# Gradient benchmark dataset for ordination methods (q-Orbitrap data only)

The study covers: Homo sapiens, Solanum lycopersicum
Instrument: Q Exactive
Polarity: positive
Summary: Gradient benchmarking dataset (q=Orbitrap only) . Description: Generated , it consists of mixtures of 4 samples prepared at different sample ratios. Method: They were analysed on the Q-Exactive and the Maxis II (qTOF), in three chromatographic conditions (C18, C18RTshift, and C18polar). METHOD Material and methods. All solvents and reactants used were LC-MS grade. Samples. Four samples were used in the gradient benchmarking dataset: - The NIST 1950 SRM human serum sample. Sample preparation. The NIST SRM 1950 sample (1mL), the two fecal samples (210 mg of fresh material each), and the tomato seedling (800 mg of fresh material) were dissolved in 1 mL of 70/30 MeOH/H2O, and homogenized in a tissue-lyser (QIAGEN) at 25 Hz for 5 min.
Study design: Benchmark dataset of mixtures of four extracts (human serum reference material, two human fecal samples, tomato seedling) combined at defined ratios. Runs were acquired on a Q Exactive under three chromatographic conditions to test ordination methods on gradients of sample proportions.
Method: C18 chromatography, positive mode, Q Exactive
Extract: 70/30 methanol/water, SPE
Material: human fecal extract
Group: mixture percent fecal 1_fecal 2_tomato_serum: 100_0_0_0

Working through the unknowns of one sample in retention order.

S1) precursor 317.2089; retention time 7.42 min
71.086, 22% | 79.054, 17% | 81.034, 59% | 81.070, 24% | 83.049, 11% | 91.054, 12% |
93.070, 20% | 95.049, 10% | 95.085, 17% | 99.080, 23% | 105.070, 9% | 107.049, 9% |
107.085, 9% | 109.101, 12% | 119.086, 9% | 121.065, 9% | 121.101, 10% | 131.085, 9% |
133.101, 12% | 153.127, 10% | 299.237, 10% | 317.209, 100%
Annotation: Likely formula C18H30O3 ([M+Na]+, ion C18H30NaO3+). Estimated probability 0.86.
Annotated peaks: 317.209 C18H30NaO3+ (precursor); 153.127 C10H17O+; 131.085 C10H11+; 121.065 C8H9O+; 119.086 C9H11+; 109.101 C8H13+; 107.085 C8H11+; 107.049 C7H7O+; 105.070 C8H9+; 99.080 C6H11O+; 95.085 C7H11+; 95.049 C6H7O+; 93.070 C7H9+; 91.054 C7H7+; 83.049 C5H7O+; 81.070 C6H9+; 81.034 C5H5O+; 79.054 C6H7+; 71.086 C5H11+

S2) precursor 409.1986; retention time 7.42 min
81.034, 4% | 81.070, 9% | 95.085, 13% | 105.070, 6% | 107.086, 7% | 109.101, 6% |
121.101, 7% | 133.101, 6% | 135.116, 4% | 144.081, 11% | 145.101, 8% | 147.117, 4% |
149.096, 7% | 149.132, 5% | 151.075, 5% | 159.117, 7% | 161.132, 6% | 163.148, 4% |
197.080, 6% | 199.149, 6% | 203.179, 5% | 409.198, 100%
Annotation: Fragments with one fitting formula: 163.148 C12H19+, 161.132 C12H17+, 159.117 C12H15+, 151.075 C9H11O2+, 149.132 C11H17+, 149.096 C10H13O+, 147.117 C11H15+, 145.101 C11H13+, 144.081 C10H10N+, 109.101 C8H13+, 107.086 C8H11+, 105.070 C8H9+, 95.085 C7H11+, 81.070 C6H9+, 81.034 C5H5O+. No formula scored well. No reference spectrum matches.

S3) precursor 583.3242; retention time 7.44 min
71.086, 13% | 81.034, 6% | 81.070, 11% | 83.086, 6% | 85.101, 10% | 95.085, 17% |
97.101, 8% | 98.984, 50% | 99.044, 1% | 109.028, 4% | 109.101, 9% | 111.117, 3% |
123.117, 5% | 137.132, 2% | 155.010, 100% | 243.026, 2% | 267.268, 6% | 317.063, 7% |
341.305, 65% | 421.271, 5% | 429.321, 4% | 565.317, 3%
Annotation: Likely the lipid LPI 18:0 (C27H53O12P, [M+H-H2O]+). Estimated probability 0.88.
Annotated peaks: 429.321 C24H45O6+; 421.271 C21H42O6P+; 341.305 C21H41O3+; 317.063 C9H18O10P+; 267.268 C18H35O+; 155.010 C3H8O5P+; 109.101 C8H13+; 109.028 C6H5O2+; 98.984 H4O4P+; 97.101 C7H13+; 95.085 C7H11+; 85.101 C6H13+; 83.086 C6H11+; 81.070 C6H9+; 81.034 C5H5O+; 71.086 C5H11+

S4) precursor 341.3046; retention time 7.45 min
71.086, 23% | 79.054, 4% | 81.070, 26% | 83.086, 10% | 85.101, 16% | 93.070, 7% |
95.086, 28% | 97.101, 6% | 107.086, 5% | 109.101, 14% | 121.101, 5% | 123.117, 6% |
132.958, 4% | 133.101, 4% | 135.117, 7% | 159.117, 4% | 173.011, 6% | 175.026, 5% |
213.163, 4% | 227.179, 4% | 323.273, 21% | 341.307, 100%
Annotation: Tentative formulas, best first: C21H41O3+, score 0.54. Assuming C21H41O3+: assigned ions: 159.117 C12H15+, 109.101 C8H13+, 107.086 C8H11+, 97.101 C7H13+, 95.086 C7H11+, 93.070 C7H9+, 85.101 C6H13+, 83.086 C6H11+, 81.070 C6H9+, 79.054 C6H7+, 71.086 C5H11+. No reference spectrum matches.

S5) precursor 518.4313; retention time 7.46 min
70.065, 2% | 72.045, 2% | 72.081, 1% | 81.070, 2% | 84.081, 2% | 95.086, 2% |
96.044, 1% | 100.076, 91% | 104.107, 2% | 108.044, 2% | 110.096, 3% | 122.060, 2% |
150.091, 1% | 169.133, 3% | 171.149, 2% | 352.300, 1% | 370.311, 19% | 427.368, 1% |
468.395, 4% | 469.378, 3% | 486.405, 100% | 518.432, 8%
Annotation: Likely formula C31H55N3O3 ([M+H]+, ion C31H56N3O3+). Estimated probability 0.76.
Annotated peaks: 518.432 C31H56N3O3+ (precursor); 486.405 C30H52N3O2+ loss of CH4O; 468.395 C30H50N3O+ loss of CH6O2; 370.311 C25H40NO+; 100.076 C5H10NO+

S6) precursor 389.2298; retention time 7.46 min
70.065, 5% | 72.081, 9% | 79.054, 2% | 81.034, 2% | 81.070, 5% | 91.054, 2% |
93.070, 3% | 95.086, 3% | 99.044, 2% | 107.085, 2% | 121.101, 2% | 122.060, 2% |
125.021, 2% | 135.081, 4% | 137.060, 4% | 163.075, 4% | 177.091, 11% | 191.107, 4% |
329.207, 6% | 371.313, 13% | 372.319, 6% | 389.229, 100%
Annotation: Precursor loses C2H4O2 to 329.207. Fragments with one fitting formula: 137.060 C8H9O2+, 135.081 C9H11O+, 122.060 C7H8NO+, 107.085 C8H11+, 99.044 C5H7O2+, 95.086 C7H11+, 93.070 C7H9+, 91.054 C7H7+, 81.070 C6H9+, 81.034 C5H5O+, 79.054 C6H7+, 72.081 C4H10N+, 70.065 C4H8N+. Possible markers: 70.065 (proline immonium). No formula scored well. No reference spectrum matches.

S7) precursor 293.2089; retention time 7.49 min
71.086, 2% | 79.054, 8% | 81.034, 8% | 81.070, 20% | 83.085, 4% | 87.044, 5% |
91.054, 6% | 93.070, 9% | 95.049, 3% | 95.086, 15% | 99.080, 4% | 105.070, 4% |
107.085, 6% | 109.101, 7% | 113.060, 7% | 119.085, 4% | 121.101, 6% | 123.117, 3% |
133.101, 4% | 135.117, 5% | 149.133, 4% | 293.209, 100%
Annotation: Best ion formula, uncertain: C16H30NaO3+. Another ion of the same compound would help confirm this. Estimated probability 0.71.
Annotated peaks: 293.209 C16H30NaO3+ (precursor); 149.133 C11H17+; 119.085 C9H11+; 113.060 C6H9O2+; 109.101 C8H13+; 107.085 C8H11+; 105.070 C8H9+; 99.080 C6H11O+; 95.086 C7H11+; 95.049 C6H7O+; 93.070 C7H9+; 91.054 C7H7+; 87.044 C4H7O2+; 83.085 C6H11+; 81.070 C6H9+; 81.034 C5H5O+; 79.054 C6H7+; 71.086 C5H11+

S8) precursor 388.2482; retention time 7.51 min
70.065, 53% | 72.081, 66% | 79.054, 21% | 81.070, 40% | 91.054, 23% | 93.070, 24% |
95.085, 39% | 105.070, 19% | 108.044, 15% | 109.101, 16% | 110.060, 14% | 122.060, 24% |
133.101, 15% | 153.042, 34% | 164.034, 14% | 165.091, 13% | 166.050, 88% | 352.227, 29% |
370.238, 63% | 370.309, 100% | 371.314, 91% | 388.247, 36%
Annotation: Best ion formula, uncertain: C23H34NO4+. Estimated probability 0.77.
Annotated peaks: 388.247 C23H34NO4+ (precursor); 370.238 C23H32NO3+ loss of H2O; 352.227 C23H30NO2+ loss of 2 H2O; 166.050 C8H8NO3+; 165.091 C10H13O2+; 164.034 C8H6NO3+; 153.042 C7H7NO3+•; 122.060 C7H8NO+; 110.060 C6H8NO+; 109.101 C8H13+; 108.044 C6H6NO+; 105.070 C8H9+; 95.085 C7H11+; 93.070 C7H9+; 91.054 C7H7+; 81.070 C6H9+; 79.054 C6H7+; 72.081 C4H10N+; 70.065 C4H8N+

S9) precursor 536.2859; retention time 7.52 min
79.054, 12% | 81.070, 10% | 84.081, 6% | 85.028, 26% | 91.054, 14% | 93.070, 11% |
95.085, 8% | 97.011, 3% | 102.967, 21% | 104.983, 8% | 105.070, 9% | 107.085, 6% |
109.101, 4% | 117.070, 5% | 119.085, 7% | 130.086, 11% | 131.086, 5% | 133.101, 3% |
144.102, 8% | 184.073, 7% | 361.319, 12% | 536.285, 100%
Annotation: Fragments with one fitting formula: 144.102 C7H14NO2+, 131.086 C10H11+, 130.086 C6H12NO2+, 119.085 C9H11+, 117.070 C9H9+, 109.101 C8H13+, 107.085 C8H11+, 105.070 C8H9+, 95.085 C7H11+, 93.070 C7H9+, 91.054 C7H7+, 85.028 C4H5O2+, 84.081 C5H10N+, 81.070 C6H9+, 79.054 C6H7+. Possible markers: 91.054 (benzyl or tropylium), 84.081 (lysine or pipecolate immonium). Tentative formulas, best first: C29H46NO4S2+, score 0.24. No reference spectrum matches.

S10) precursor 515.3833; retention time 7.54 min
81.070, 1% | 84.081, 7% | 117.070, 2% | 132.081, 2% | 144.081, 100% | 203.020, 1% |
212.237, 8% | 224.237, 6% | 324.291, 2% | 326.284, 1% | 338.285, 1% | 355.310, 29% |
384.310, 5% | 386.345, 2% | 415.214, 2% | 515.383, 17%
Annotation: Fragments with one fitting formula: 144.081 C10H10N+, 84.081 C5H10N+. Tentative formulas, best first: C31H51N2O4+, score 0.35. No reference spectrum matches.

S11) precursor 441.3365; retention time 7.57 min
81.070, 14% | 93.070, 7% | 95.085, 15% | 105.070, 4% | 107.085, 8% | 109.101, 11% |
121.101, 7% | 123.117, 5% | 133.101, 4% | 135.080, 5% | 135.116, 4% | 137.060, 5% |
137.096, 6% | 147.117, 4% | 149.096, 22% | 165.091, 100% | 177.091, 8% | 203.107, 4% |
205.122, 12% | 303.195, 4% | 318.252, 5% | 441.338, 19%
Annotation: Tentatively 13'-hydroxy-alpha-tocotrienol, CC(=CCCC(C)=CCCC(C)=CCCC1(C)CCc2c(C)c(O)c(C)c(C)c2O1)CO or a related isomer (C29H44O3, [M+H]+). Estimated probability 0.51.
Annotated peaks: 441.338 C29H45O3+ (precursor); 303.195 C19H27O3+; 205.122 C13H17O2+; 203.107 C13H15O2+; 177.091 C11H13O2+; 165.091 C10H13O2+; 149.096 C10H13O+; 147.117 C11H15+; 137.096 C9H13O+; 137.060 C8H9O2+; 135.080 C9H11O+; 109.101 C8H13+; 107.085 C8H11+; 95.085 C7H11+; 93.070 C7H9+; 81.070 C6H9+
Ranked candidates for C29H44O3 [M+H]+: 0.18 13'-hydroxy-alpha-tocotrienol, CC(=CCCC(C)=CCCC(C)=CCCC1(C)CCc2c(C)c(O)c(C)c(C)c2O1)CO; 0.06 Vatiquinone, CC(C)=CCCC(C)=CCCC(C)=CCCC(C)(O)CCC1=C(C)C(=O)C(C)=C(C)C1=O; 0.76 not listed

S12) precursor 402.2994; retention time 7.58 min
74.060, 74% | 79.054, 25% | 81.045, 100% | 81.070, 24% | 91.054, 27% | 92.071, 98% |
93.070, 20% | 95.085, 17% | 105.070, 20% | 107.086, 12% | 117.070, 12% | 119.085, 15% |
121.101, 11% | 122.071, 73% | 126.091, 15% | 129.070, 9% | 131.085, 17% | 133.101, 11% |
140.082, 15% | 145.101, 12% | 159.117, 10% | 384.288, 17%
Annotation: Precursor loses H2O to 384.288. Fragments with one fitting formula: 159.117 C12H15+, 145.101 C11H13+, 140.082 C6H10N3O+, 131.085 C10H11+, 129.070 C10H9+, 126.091 C7H12NO+, 122.071 C6H8N3+, 119.085 C9H11+, 117.070 C9H9+, 107.086 C8H11+, 105.070 C8H9+, 95.085 C7H11+, 93.070 C7H9+, 92.071 C3H10NO2+, 91.054 C7H7+, 81.070 C6H9+, 81.045 C4H5N2+, 79.054 C6H7+, 74.060 C3H8NO+. Possible markers: 91.054 (benzyl or tropylium). No formula scored well. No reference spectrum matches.

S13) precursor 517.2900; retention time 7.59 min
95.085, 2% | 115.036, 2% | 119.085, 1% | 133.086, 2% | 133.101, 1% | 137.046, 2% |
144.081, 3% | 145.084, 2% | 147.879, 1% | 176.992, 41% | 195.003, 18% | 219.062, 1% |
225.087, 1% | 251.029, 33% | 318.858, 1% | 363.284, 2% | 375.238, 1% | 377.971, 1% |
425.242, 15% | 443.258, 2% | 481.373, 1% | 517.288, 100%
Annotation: Likely formula C24H47O8P ([M+Na]+, ion C24H47NaO8P+). Estimated probability 0.91.
Annotated peaks: 517.288 C24H47NaO8P+ (precursor); 425.242 C21H39NaO5P+ loss of C3H8O3; 251.029 C6H13NaO7P+; 195.003 C3H9NaO6P+; 176.992 C3H7NaO5P+; 95.085 C7H11+

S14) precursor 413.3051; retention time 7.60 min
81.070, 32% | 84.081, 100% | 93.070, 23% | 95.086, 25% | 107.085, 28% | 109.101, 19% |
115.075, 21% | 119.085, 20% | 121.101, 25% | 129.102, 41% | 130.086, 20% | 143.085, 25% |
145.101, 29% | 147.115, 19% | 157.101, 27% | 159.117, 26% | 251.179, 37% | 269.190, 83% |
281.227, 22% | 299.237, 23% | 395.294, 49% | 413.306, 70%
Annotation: Precursor loses H2O to 395.294. Fragments with one fitting formula: 159.117 C12H15+, 157.101 C12H13+, 145.101 C11H13+, 143.085 C11H11+, 130.086 C6H12NO2+, 129.102 C6H13N2O+, 119.085 C9H11+, 115.075 C6H11O2+, 109.101 C8H13+, 107.085 C8H11+, 95.086 C7H11+, 93.070 C7H9+, 84.081 C5H10N+, 81.070 C6H9+. Possible markers: 84.081 (lysine or pipecolate immonium). No formula scored well. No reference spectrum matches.

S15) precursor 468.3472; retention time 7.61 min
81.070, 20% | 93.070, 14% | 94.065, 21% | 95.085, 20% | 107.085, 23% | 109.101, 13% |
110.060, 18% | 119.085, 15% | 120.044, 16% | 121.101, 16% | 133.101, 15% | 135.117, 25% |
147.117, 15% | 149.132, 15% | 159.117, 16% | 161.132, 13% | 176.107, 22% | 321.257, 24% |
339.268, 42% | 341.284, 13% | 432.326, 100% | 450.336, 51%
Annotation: Tentatively CC(CCC(=O)Nc1ccccc1)C1CCC2C3CCC4CC(O)CCC4(C)C3CC(O)C12C or a related isomer (C30H45NO3, [M+H]+). Class: Steroids and steroid derivatives. Estimated probability 0.52.
Annotated peaks: 450.336 C30H44NO2+ loss of H2O; 432.326 C30H42NO+ loss of 2 H2O; 341.284 C24H37O+; 339.268 C24H35O+; 321.257 C24H33+; 176.107 C11H14NO+; 161.132 C12H17+; 159.117 C12H15+; 149.132 C11H17+; 147.117 C11H15+; 120.044 C7H6NO+; 119.085 C9H11+; 110.060 C6H8NO+; 109.101 C8H13+; 107.085 C8H11+; 95.085 C7H11+; 94.065 C6H8N+; 93.070 C7H9+; 81.070 C6H9+
Ranked candidates for C30H45NO3 [M+H]+: 0.33 CC(CCC(=O)Nc1ccccc1)C1CCC2C3CCC4CC(O)CCC4(C)C3CC(O)C12C; 0.67 not listed

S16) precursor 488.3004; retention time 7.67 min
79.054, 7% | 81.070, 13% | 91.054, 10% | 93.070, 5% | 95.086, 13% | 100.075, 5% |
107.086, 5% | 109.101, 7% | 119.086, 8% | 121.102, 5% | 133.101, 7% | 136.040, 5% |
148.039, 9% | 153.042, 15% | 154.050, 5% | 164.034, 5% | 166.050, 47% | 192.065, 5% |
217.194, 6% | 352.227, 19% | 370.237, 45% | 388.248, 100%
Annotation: Likely formula C28H41NO6 ([M+H]+, ion C28H42NO6+). Estimated probability 0.75.
Annotated peaks: 388.248 C23H34NO4+; 370.237 C23H32NO3+; 352.227 C23H30NO2+; 217.194 C16H25+; 192.065 C10H10NO3+; 166.050 C8H8NO3+; 164.034 C8H6NO3+; 154.050 C7H8NO3+; 153.042 C7H7NO3+•; 148.039 C8H6NO2+; 136.040 C7H6NO2+; 119.086 C9H11+; 109.101 C8H13+; 107.086 C8H11+; 100.075 C5H10NO+; 95.086 C7H11+; 93.070 C7H9+; 91.054 C7H7+; 81.070 C6H9+; 79.054 C6H7+

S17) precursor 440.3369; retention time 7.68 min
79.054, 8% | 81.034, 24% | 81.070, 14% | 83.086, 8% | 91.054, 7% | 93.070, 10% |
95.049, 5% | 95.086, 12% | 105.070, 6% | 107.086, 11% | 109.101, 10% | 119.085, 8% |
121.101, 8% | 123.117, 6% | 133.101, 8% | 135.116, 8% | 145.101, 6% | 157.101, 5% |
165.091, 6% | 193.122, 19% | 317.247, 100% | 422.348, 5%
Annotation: Best ion formula, uncertain: C25H46NO5+. Another ion of the same compound would help confirm this.

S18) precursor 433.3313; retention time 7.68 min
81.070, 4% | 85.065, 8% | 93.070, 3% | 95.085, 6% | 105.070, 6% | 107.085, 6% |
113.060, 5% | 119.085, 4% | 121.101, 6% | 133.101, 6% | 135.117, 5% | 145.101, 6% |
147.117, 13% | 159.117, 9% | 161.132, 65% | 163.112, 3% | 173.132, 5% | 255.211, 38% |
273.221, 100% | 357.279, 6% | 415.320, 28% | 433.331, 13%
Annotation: Tentatively Barbourgenin, CC1C2C(CC3C4CCC5CC(O)CCC5(C)C4CCC32C)OC12CCC(CO)CO2 or a related isomer (C27H44O4, [M+H]+). Estimated probability 0.51.
Annotated peaks: 433.331 C27H45O4+ (precursor); 415.320 C27H43O3+ loss of H2O; 357.279 C24H37O2+ loss of C3H8O2; 273.221 C19H29O+; 255.211 C19H27+; 173.132 C13H17+; 161.132 C12H17+; 159.117 C12H15+; 147.117 C11H15+; 145.101 C11H13+; 119.085 C9H11+; 113.060 C6H9O2+; 107.085 C8H11+; 105.070 C8H9+; 95.085 C7H11+; 85.065 C5H9O+; 81.070 C6H9+

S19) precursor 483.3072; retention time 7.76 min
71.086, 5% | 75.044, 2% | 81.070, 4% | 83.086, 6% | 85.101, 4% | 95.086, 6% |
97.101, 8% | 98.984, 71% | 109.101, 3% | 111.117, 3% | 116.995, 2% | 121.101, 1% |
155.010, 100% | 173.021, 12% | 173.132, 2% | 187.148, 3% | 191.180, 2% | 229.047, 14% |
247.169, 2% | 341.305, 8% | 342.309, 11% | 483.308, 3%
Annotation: A weak lead: LPG O-17:1, C23H47O8P, [M+H]+. Estimated probability 0.65.
Annotated peaks: 483.308 C23H48O8P+ (precursor); 341.305 C21H41O3+; 229.047 C6H14O7P+; 173.021 C3H10O6P+; 155.010 C3H8O5P+; 98.984 H4O4P+; 97.101 C7H13+; 95.086 C7H11+; 83.086 C6H11+; 71.086 C5H11+

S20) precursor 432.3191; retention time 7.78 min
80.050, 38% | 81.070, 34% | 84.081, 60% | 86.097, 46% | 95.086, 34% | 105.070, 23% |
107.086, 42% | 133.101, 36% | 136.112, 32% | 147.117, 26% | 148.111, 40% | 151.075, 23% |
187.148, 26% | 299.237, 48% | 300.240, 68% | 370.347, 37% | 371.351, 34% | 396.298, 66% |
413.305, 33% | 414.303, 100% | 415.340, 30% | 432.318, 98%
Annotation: Precursor loses 2 H2O to 396.298. Fragments with one fitting formula: 151.075 C9H11O2+, 147.117 C11H15+, 136.112 C9H14N+, 107.086 C8H11+, 105.070 C8H9+, 95.086 C7H11+, 86.097 C5H12N+, 84.081 C5H10N+, 81.070 C6H9+, 80.050 C5H6N+. Possible markers: 86.097 (leucine or isoleucine immonium), 84.081 (lysine or pipecolate immonium). No formula scored well. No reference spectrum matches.

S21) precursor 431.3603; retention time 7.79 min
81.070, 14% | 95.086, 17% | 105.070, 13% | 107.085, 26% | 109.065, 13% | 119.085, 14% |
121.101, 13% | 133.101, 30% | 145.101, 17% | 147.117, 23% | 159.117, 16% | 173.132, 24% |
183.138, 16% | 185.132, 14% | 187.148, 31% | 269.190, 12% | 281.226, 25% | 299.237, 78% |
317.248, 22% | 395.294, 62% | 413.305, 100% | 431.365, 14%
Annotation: Fragments with one fitting formula: 173.132 C13H17+, 159.117 C12H15+, 147.117 C11H15+, 145.101 C11H13+, 119.085 C9H11+, 109.065 C7H9O+, 107.085 C8H11+, 105.070 C8H9+, 95.086 C7H11+, 81.070 C6H9+. No formula scored well. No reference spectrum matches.

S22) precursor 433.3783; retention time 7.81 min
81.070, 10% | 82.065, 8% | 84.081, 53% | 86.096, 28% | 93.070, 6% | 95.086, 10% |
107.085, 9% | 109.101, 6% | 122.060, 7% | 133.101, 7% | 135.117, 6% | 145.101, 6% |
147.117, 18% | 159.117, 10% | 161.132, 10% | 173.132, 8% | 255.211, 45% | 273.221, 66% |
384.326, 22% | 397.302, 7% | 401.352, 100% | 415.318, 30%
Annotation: Precursor loses CH4O to 401.352. Fragments with one fitting formula: 173.132 C13H17+, 161.132 C12H17+, 159.117 C12H15+, 147.117 C11H15+, 145.101 C11H13+, 122.060 C7H8NO+, 109.101 C8H13+, 107.085 C8H11+, 95.086 C7H11+, 93.070 C7H9+, 86.096 C5H12N+, 84.081 C5H10N+, 82.065 C5H8N+, 81.070 C6H9+. Possible markers: 86.096 (leucine or isoleucine immonium), 84.081 (lysine or pipecolate immonium). Tentative formulas, best first: C27H49N2O2+, score 0.38. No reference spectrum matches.
